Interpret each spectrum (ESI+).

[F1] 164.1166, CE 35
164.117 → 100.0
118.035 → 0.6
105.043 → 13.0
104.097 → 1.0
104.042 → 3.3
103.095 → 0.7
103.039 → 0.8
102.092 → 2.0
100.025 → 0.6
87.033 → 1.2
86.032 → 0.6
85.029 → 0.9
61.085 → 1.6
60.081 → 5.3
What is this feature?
Neutral losses: C3H9N to 105.043. Low-mass fragments fit 102.092 C5H12NO+, 60.081 C3H10N+. tR 375 s.

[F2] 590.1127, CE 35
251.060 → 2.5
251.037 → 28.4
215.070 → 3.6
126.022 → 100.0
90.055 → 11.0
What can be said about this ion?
Tentative formulas, best first: C18H30N3O15P2+ (88% of fragment height). If right, neutral C18H29N3O15P2, [M+H]+. Low-mass fragments fit 90.055 C3H8NO2+. tR 440 s.

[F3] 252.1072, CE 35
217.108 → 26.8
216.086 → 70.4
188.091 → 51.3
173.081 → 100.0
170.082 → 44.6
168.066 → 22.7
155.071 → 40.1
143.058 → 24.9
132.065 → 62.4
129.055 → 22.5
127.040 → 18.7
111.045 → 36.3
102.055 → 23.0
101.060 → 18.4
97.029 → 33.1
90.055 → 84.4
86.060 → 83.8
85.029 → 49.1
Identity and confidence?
Neutral losses: 2 H2O to 216.086, CH2O2 + H2O to 188.091, C6H10O5 to 90.055. Low-mass fragments fit 132.065 C5H10NO3+, 129.055 C6H9O3+, 111.045 C6H7O2+, 102.055 C4H8NO2+, 101.060 C5H9O2+, 97.029 C5H5O2+, 90.055 C3H8NO2+, 86.060 C4H8NO+, 85.029 C4H5O2+. tR 390 s.

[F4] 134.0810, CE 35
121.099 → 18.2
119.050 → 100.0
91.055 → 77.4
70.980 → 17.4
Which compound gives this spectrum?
Ion formula C5H12NO3+; adduct and structure open. Some main peaks are unassigned, so the spectrum may be mixed. tR 393 s.

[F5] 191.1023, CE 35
191.102 → 10.9 "precursor"
174.076 → 100.0 "C7H12NO4+ (NH3 lost)"
174.053 → 2.1
173.092 → 16.9 "C7H13N2O3+ (H2O lost)"
156.066 → 5.4 "C7H10NO3+ (H2O + NH3 lost)"
130.050 → 38.5 "C5H8NO3+ (C2H7NO lost)"
128.071 → 72.7 "C6H10NO2+ (CH5NO2 lost)"
127.086 → 8.9 "C6H11N2O+ (CH2O2 + H2O lost)"
102.055 → 3.0
84.045 → 61.7 "C4H6NO+"
62.061 → 73.3 "C2H8NO+"
Which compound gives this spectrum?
Tentatively n5-(2-hydroxyethyl)-l-glutamine, NC(CCC(=O)NCCO)C(=O)O (C7H14N2O4, [M+H]+). tR 406 s.
Structure candidates for C7H14N2O4 [M+H]+, most likely first: 65% n5-(2-hydroxyethyl)-l-glutamine, NC(CCC(=O)NCCO)C(=O)O; 12% 2-amino-5-(2-aminoethoxy)-5-oxopentanoic acid, NCCOC(=O)CCC(N)C(=O)O; 23% none of these

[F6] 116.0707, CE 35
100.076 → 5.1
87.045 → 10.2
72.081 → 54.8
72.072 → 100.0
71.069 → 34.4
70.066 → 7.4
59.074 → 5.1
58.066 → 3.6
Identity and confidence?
C5H10NO2+; most likely C5H9NO2 as [M+H]+. No structure assigned. Some main peaks are unassigned, so the spectrum may be mixed. tR 387 s.

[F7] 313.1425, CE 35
193.134 → 4.7
176.107 → 2.2
149.023 → 44.9 "C8H5O3+"
91.055 → 100.0 "C7H7+"
91.031 → 2.3
Annotation?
Likely Benzyl butyl phthalate, CCCCOC(=O)c1ccccc1C(=O)OCc1ccccc1 or a close isomer (C19H20O4, [M+H]+). Class: Benzene and substituted derivatives. tR 381 s.
Structure candidates for C19H20O4 [M+H]+, most likely first: 86% Benzyl butyl phthalate, CCCCOC(=O)c1ccccc1C(=O)OCc1ccccc1; 14% none of these

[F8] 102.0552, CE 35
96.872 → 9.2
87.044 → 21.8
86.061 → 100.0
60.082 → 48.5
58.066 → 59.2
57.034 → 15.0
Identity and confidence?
Ion formula C4H8NO2+; adduct and structure open. tR 427 s.

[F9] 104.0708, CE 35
104.071 → 10.5 "precursor"
87.045 → 100.0 "C4H7O2+ (NH3 lost)"
87.023 → 2.3
86.061 → 28.9 "C4H8NO+ (H2O lost)"
69.034 → 19.0 "C4H5O+ (H2O + NH3 lost)"
68.050 → 2.2
Best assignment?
[M+H]+ of C4H9NO2, probably gamma-Aminobutyric acid, NCCCC(=O)O. tR 452 s.
Structure candidates for C4H9NO2 [M+H]+, most likely first: 75% gamma-Aminobutyric acid, NCCCC(=O)O; 25% none of these

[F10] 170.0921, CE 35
170.093 → 32.5 "precursor"
124.087 → 100.0 "C6H10N3+ (CH2O2 lost)"
109.076 → 16.5 "C6H9N2+ (CH3NO2 lost)"
96.069 → 3.4
83.061 → 2.6
Which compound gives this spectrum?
[M+H]+ of C7H11N3O2, probably 1-Methyl-L-histidine, Cn1cnc(CC(N)C(=O)O)c1. tR 384 s.
Structure candidates for C7H11N3O2 [M+H]+, most likely first: 79% 1-Methyl-L-histidine, Cn1cnc(CC(N)C(=O)O)c1; 4% 3-methylhistidine, Cn1cncc1CC(N)C(=O)O; 17% none of these

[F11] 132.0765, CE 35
132.077 → 95.2 "precursor"
115.050 → 2.0
114.066 → 2.5
90.078 → 2.3
90.055 → 100.0 "C3H8NO2+ (CH2N2 lost)"
87.056 → 3.1
86.061 → 15.4
68.050 → 3.1
What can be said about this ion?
Tentatively Creatine, CN(CC(=O)O)C(=N)N or a related isomer (C4H9N3O2, [M+H]+). Class: Carboxylic acids and derivatives. tR 424 s.
Structure candidates for C4H9N3O2 [M+H]+, most likely first: 43% Creatine, CN(CC(=O)O)C(=N)N; 57% none of these

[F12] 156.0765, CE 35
156.076 → 26.9 "precursor"
119.107 → 2.0
110.072 → 100.0 "C5H8N3+ histidine immonium"
110.041 → 2.7
95.061 → 6.1 "C5H7N2+ (CH3NO2 lost)"
83.061 → 2.6
Annotation?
[M+H]+ of C6H9N3O2, probably histidine, NC(Cc1c[nH]cn1)C(=O)O. Class: Carboxylic acids and derivatives. tR 409 s.
Structure candidates for C6H9N3O2 [M+H]+, most likely first: 90% histidine, NC(Cc1c[nH]cn1)C(=O)O; 10% none of these

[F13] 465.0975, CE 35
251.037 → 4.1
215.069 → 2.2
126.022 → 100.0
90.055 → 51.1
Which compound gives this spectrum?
Tentative formulas, best first: C13H23N4NaO11P+ (100% of fragment height). Low-mass fragments fit 90.055 C3H8NO2+. tR 436 s.

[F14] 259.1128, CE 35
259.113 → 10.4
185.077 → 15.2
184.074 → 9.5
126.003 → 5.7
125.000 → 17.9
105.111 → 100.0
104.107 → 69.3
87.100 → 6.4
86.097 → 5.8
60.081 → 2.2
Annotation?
Ion formula C8H21NO6P+; adduct and structure open. What was isolated is the M+1 isotope of that ion. tR 439 s.

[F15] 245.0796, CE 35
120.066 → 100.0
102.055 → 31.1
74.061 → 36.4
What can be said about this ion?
Low-mass fragments fit 120.066 C4H10NO3+, 102.055 C4H8NO2+, 74.061 C3H8NO+. tR 415 s.

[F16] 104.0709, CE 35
104.071 → 8.9 "precursor"
86.061 → 7.5 "C4H8NO+ (H2O lost)"
58.066 → 100.0 "C3H8N+ (CH2O2 lost)"
Which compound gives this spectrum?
[M+H]+ of C4H9NO2, probably 3-aminoisobutanoic acid, CC(CN)C(=O)O. tR 387 s.
Structure candidates for C4H9NO2 [M+H]+, most likely first: 70% 3-aminoisobutanoic acid, CC(CN)C(=O)O; 30% none of these

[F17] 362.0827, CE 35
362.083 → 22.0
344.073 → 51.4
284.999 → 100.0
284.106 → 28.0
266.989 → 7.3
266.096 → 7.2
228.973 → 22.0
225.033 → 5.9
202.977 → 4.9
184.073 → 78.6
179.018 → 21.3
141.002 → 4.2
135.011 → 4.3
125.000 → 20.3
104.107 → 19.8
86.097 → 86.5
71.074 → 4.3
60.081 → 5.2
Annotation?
Tentative formulas, best first: C13H20N3O5S2+ (90% of fragment height). Neutral losses: H2O to 344.073. Low-mass fragments fit 104.107 C5H14NO+, 86.097 C5H12N+, 60.081 C3H10N+. tR 425 s.

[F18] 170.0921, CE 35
170.093 → 32.6 "precursor"
124.087 → 100.0 "C6H10N3+ (CH2O2 lost)"
109.076 → 14.3 "C6H9N2+ (CH3NO2 lost)"
Identity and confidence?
[M+H]+ of C7H11N3O2, probably 1-Methyl-L-histidine, Cn1cnc(CC(N)C(=O)O)c1. Class: Carboxylic acids and derivatives. tR 406 s.
Structure candidates for C7H11N3O2 [M+H]+, most likely first: 79% 1-Methyl-L-histidine, Cn1cnc(CC(N)C(=O)O)c1; 4% 3-methylhistidine, Cn1cncc1CC(N)C(=O)O; 17% none of these

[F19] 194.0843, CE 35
194.085 → 100.0 "precursor"
148.112 → 2.1
147.081 → 17.3
141.021 → 7.9
135.044 → 10.6
123.011 → 27.5 "C3H7O3S+ (C4H9N lost)"
104.099 → 1.5
91.055 → 1.5
87.045 → 4.4 "C4H7O2+"
72.081 → 45.3 "C4H10N+"
71.074 → 3.7
70.066 → 8.0 "C4H8N+"
66.061 → 1.3
62.052 → 1.4
58.066 → 3.7 "C3H8N+"
What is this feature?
Ion formula probably C7H16NO3S+. tR 384 s.

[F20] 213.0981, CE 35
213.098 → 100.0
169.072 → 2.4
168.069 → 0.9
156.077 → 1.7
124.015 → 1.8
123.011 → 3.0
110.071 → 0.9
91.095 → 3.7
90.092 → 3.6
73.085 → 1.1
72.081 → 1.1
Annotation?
Ion formula C7H18NO4S+; adduct and structure open. What was isolated is the M+1 isotope of that ion. tR 400 s.

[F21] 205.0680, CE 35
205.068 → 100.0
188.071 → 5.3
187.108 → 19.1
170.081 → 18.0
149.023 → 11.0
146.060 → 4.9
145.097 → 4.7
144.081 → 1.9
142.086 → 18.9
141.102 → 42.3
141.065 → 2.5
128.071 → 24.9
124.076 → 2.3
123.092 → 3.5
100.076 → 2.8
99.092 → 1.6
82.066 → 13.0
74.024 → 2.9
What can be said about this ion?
Ion formula probably C6H14NaO6+. Some main peaks are unassigned, so the spectrum may be mixed. tR 406 s.

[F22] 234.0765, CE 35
234.076 → 36.6 "precursor"
217.107 → 5.7
173.081 → 7.7
163.004 → 3.8
155.071 → 5.0
147.077 → 2.7
144.993 → 100.0 "C3H6NaO3S+ (C4H11NO lost)"
130.086 → 2.5
123.104 → 2.1
119.081 → 9.5
117.074 → 2.9
116.071 → 7.6 "C5H10NO2+"
112.073 → 16.1 "C4H11NNaO+"
111.044 → 3.7
70.066 → 3.0
What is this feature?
Tentatively C[N+](C)(CCO)CCCS(=O)(=O)[O-] (C7H17NO4S, [M+Na]+). Class: Organic sulfonic acids and derivatives. tR 378 s.
Structure candidates for C7H17NO4S [M+Na]+, most likely first: 57% C[N+](C)(CCO)CCCS(=O)(=O)[O-]; 43% none of these

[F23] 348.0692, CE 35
136.062 → 100.0 "C5H6N5+ protonated adenine"
97.029 → 6.2 "C5H5O2+"
What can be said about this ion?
[M+H]+ of C10H14N5O7P, probably adenosine 5'-monophosphate, Nc1ncnc2c1ncn2C1OC(COP(=O)(O)O)C(O)C1O. tR 436 s.
Structure candidates for C10H14N5O7P [M+H]+, most likely first: 78% adenosine 5'-monophosphate, Nc1ncnc2c1ncn2C1OC(COP(=O)(O)O)C(O)C1O; 4% 2'-Adenylic acid, Nc1ncnc2c1ncn2C1OC(CO)C(O)C1OP(=O)(O)O; 18% none of these

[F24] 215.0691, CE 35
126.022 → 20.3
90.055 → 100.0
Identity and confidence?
Tentative formulas, best first: C5H15N2O5S+ (94% of fragment height). If right, neutral C5H14N2O5S, [M+H]+. Assuming C5H15N2O5S+: peaks explained: 126.022 C2H8NO3S+, 90.055 C3H8NO2+. tR 428 s.

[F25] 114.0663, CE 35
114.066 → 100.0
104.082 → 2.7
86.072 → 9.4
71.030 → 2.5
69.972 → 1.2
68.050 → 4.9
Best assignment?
C4H8N3O+; most likely C4H7N3O as [M+H]+. No structure assigned. tR 430 s.

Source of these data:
Organism or sample type: Mus musculus
Mass spectrometer: Thermo Q Exactive Orbitrap
Preparation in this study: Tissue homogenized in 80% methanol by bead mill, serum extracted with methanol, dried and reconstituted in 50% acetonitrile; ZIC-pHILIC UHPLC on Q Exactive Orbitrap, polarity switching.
Run details: health: diabetic pregnancy (hyperglycemic); genotype: Akita diabetic dam; time: embryonic day 15; treatment: 13C-glucose infusion of dam for 3 hours; material: fetal brain
Title: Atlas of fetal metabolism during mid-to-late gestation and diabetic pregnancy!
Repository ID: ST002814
